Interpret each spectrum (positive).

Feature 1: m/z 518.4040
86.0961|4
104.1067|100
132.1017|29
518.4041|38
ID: Tentatively LDGCC 18:0, CCCCCCCCCCCCCCCCCC(=O)OCC(O)COC(OCC[N+](C)(C)C)C(=O)[O-] or a related isomer (C28H55NO7, [M+H]+). Confidence 0.61. Observed at 18.6 min.
Annotated peaks: 104.1067 C5H14NO+; 132.1017 C6H14NO2+; 518.4041 C28H56NO7+ precursor
Chance of each structure for C28H55NO7 [M+H]+: LDGCC 18:0, CCCCCCCCCCCCCCCCCC(=O)OCC(O)COC(OCC[N+](C)(C)C)C(=O)[O-], p=0.61; something else, p=0.39

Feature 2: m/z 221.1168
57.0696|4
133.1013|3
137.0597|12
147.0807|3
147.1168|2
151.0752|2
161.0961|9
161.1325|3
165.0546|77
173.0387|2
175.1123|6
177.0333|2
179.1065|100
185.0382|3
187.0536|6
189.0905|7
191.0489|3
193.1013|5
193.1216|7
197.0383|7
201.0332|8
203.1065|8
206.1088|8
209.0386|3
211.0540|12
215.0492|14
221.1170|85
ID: Ion C13H17O3+, likely [M+H]+ of C13H16O3; structure open. Confidence 0.77. Observed at 18.7 min.
Annotated peaks: 137.0597 C8H9O2+ (loss of C5H8O); 161.0961 C11H13O+ (loss of C2H4O2); 165.0546 C9H9O3+ (loss of C4H8); 175.1123 C12H15O+ (loss of CH2O2); 179.1065 C11H15O2+ (loss of C2H2O); 189.0905 C12H13O2+ (loss of CH4O); 193.1216 C12H17O2+ (loss of CO); 203.1065 C13H15O2+ (loss of H2O); 221.1170 C13H17O3+ precursor

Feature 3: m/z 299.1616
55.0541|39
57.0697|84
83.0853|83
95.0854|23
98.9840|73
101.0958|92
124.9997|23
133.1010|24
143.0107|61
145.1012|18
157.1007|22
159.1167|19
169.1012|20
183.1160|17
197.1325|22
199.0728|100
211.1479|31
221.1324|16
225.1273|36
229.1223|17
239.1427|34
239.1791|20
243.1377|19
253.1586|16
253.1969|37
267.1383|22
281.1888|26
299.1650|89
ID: [M+H]+ of C12H27O6P; best candidate, uncertain: Bis(2-butoxyethyl) hydrogen phosphate, CCCCOCCOP(=O)(O)OCCOCCCC. Likely class: Organic phosphoric acids and derivatives. Confidence 0.68. Observed at 18.9 min.
Annotated peaks: 55.0541 C4H7+; 57.0697 C4H9+; 83.0853 C6H11+; 95.0854 C7H11+; 98.9840 H4O4P+; 101.0958 C6H13O+ (loss of C6H15O5P); 124.9997 C2H6O4P+ (loss of C10H22O2); 133.1010 C10H13+ (loss of C2H15O6P); 143.0107 C2H8O5P+ (loss of C10H20O); 145.1012 C11H13+ (loss of CH15O6P); 157.1007 C12H13+ (loss of H15O6P); 159.1167 C12H15+ (loss of H13O6P); 199.0728 C6H16O5P+ (loss of C6H12O)
Chance of each structure for C12H27O6P [M+H]+: Bis(2-butoxyethyl) hydrogen phosphate, CCCCOCCOP(=O)(O)OCCOCCCC, p=0.68; something else, p=0.32

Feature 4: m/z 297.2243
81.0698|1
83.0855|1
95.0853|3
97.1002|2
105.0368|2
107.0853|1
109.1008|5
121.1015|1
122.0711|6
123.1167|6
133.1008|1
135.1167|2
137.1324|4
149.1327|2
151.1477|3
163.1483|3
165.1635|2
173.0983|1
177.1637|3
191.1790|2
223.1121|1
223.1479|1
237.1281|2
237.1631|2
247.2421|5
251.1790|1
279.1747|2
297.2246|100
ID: Fragments with one fitting formula: 165.1635 C12H21+, 163.1483 C12H19+, 151.1477 C11H19+, 149.1327 C11H17+, 137.1324 C10H17+, 135.1167 C10H15+, 123.1167 C9H15+, 121.1015 C9H13+, 109.1008 C8H13+, 107.0853 C8H11+, 95.0853 C7H11+, 83.0855 C6H11+, 81.0698 C6H9+. Observed at 19.0 min.

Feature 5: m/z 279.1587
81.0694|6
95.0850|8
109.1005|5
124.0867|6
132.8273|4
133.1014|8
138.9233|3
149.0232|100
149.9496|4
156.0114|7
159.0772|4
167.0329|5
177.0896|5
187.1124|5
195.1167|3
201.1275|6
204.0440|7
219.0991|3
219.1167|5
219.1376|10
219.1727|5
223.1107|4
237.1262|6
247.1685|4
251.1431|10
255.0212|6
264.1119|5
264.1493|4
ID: Ion C16H23O4+, likely [M+H]+ of C16H22O4; structure open. Likely class: Benzene and substituted derivatives. Confidence 0.71. Observed at 19.2 min.
Annotated peaks: 81.0694 C6H9+ (loss of C10H14O4); 95.0850 C7H11+ (loss of C9H12O4); 109.1005 C8H13+ (loss of C8H10O4); 133.1014 C10H13+ (loss of C6H10O4); 149.0232 C8H5O3+ (loss of C8H18O); 167.0329 C8H7O4+ (loss of C8H16); 187.1124 C13H15O+ (loss of C3H8O3); 201.1275 C14H17O+ (loss of C2H6O3); 219.1376 C14H19O2+ (loss of C2H4O2)
Chance of each structure for C16H22O4 [M+H]+: Dibutyl phthalate, CCCCOC(=O)c1ccccc1C(=O)OCCCC, p=0.10; Diisobutyl phthalate, CC(C)COC(=O)c1ccccc1C(=O)OCC(C)C, p=0.08; Octyl hydrogen phthalate, CCCCCCCCOC(=O)c1ccccc1C(=O)O, p=0.06; something else, p=0.76

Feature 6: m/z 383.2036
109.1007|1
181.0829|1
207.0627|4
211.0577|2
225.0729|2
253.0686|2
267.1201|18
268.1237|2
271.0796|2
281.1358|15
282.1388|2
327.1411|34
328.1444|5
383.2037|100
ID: [M+Na]+ of C18H32O7, probably Tributyl citrate, CCCCOC(=O)CC(O)(CC(=O)OCCCC)C(=O)OCCCC. Likely class: Carboxylic acids and derivatives. Confidence 0.87. Observed at 19.2 min.
Annotated peaks: 207.0627 C9H12NaO4+ (loss of C9H20O3); 211.0577 C8H12NaO5+ (loss of C10H20O2); 225.0729 C9H14NaO5+ (loss of C9H18O2); 253.0686 C10H14NaO6+ (loss of C8H18O); 267.1201 C12H20NaO5+ (loss of C6H12O2); 281.1358 C13H22NaO5+ (loss of C5H10O2); 327.1411 C14H24NaO7+ (loss of C4H8); 383.2037 C18H32NaO7+ precursor
Chance of each structure for C18H32O7 [M+Na]+: Tributyl citrate, CCCCOC(=O)CC(O)(CC(=O)OCCCC)C(=O)OCCCC, p=0.87; tris(2-methylpropyl) 2-hydroxypropane-1,2,3-tricarboxylate, CC(C)COC(=O)CC(O)(CC(=O)OCC(C)C)C(=O)OCC(C)C, p=0.06; something else, p=0.07

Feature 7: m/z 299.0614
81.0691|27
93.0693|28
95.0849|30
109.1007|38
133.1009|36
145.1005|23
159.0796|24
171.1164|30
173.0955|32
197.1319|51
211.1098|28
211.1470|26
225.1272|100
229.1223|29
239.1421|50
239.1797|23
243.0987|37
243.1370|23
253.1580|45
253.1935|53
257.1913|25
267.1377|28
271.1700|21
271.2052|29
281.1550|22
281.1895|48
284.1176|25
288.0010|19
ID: Fragments with one fitting formula: 95.0849 C7H11+, 93.0693 C7H9+. Observed at 19.2 min.

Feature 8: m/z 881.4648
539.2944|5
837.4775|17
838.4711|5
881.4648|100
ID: Ion formula probably C47H70NaO14+. Confidence 0.69. Observed at 19.3 min.
Annotated peaks: 837.4775 C46H70NaO12+ (loss of CO2); 881.4648 C47H70NaO14+ precursor
Chance of each structure for C47H70O14 [M+Na]+: pectenotoxin 2, CC1=CC(C)CC2(C)CCC(O2)C23CCC(C)(CC(O2)C2OC(C)(CC2=O)C(O)C2CCC4(CCCC(O4)C(C)C(=O)OC4CC(C5(O)OCCC(C)C5O)OC4C=C1)O2)O3, p=0.30; something else, p=0.70

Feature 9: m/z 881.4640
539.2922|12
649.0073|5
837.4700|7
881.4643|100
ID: Composition C47H70NaO14+; not identified further. This scan alone may not settle the call. Observed at 19.6 min.

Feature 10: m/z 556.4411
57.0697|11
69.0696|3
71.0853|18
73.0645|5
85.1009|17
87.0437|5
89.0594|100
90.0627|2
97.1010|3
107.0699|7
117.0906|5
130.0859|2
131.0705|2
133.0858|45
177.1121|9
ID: Tentatively Octaethylene glycol monododecyl ether, CCCCCCCCCCCCOCCOCCOCCOCCOCCOCCOCCOCCO or a related isomer (C28H58O9, [M+NH4]+). Likely class: Organooxygen compounds. Confidence 0.54. Observed at 19.7 min.
Annotated peaks: 57.0697 C4H9+; 71.0853 C5H11+; 73.0645 C4H9O+; 85.1009 C6H13+; 87.0437 C4H7O2+; 89.0594 C4H9O2+; 107.0699 C4H11O3+; 117.0906 C6H13O2+; 133.0858 C6H13O3+; 177.1121 C8H17O4+
Chance of each structure for C28H58O9 [M+NH4]+: Octaethylene glycol monododecyl ether, CCCCCCCCCCCCOCCOCCOCCOCCOCCOCCOCCOCCO, p=0.54; something else, p=0.46

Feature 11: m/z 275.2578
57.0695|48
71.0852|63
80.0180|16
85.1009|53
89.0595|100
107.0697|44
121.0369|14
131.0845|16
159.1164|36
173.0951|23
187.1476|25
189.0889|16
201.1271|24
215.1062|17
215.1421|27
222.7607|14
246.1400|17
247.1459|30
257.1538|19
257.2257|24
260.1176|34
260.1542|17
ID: Tentatively 2-(2-dodecoxyethoxy)ethanol, CCCCCCCCCCCCOCCOCCO or a related isomer (C16H34O3, [M+H]+). Observed at 19.9 min.

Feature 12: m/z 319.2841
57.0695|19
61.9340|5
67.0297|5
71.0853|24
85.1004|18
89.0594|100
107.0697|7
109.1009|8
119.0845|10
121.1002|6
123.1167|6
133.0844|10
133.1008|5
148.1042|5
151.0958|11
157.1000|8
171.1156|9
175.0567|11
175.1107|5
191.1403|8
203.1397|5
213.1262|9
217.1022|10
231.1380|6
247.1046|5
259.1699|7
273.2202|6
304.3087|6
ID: Likely Triethylene Glycol Monododecyl Ether, CCCCCCCCCCCCOCCOCCOCCO or a close isomer (C18H38O4, [M+H]+). Likely class: Organooxygen compounds. Confidence 0.72. Observed at 19.9 min.
Annotated peaks: 57.0695 C4H9+; 71.0853 C5H11+; 85.1004 C6H13+; 107.0697 C4H11O3+; 109.1009 C8H13+; 119.0845 C9H11+; 121.1002 C9H13+ (loss of C9H26O4); 123.1167 C9H15+ (loss of C9H24O4); 133.1008 C10H13+ (loss of C8H26O4); 151.0958 C6H15O4+ (loss of C12H24)
Chance of each structure for C18H38O4 [M+H]+: Triethylene Glycol Monododecyl Ether, CCCCCCCCCCCCOCCOCCOCCO, p=0.72; something else, p=0.28

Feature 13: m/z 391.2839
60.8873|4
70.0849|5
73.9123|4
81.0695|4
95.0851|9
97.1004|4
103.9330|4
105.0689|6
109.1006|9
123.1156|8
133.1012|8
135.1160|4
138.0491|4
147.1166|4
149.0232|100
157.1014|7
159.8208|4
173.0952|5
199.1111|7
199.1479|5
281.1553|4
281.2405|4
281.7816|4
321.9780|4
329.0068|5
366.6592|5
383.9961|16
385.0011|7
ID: Ion C24H39O4+, likely [M+H]+ of C24H38O4; structure open. Likely class: Benzene and substituted derivatives. Confidence 0.84. Observed at 19.9 min.
Annotated peaks: 95.0851 C7H11+; 97.1004 C7H13+; 105.0689 C8H9+; 109.1006 C8H13+; 133.1012 C10H13+; 147.1166 C11H15+; 149.0232 C8H5O3+; 157.1014 C12H13+; 173.0952 C12H13O+; 199.1111 C14H15O+ (loss of C10H24O3); 199.1479 C15H19+ (loss of C9H20O4)

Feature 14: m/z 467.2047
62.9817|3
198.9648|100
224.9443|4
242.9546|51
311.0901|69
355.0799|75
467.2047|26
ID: Formula candidates: C19H35N2O9S+ (86% of fragment height). Observed at 20.3 min.

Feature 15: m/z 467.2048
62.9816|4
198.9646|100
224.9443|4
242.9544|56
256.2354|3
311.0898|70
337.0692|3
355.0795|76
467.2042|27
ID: Formula candidates: C19H35N2O9S+ (90% of fragment height). Observed at 20.4 min.

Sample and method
Source given for the study: environmental samples
MS platform: Q Exactive
Preparation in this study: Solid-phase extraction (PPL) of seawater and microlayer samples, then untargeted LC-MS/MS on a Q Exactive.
Material: dissolved organic matter
Setting: seaspray mesocosm
Extract: solid-phase extraction (PPL)
Title: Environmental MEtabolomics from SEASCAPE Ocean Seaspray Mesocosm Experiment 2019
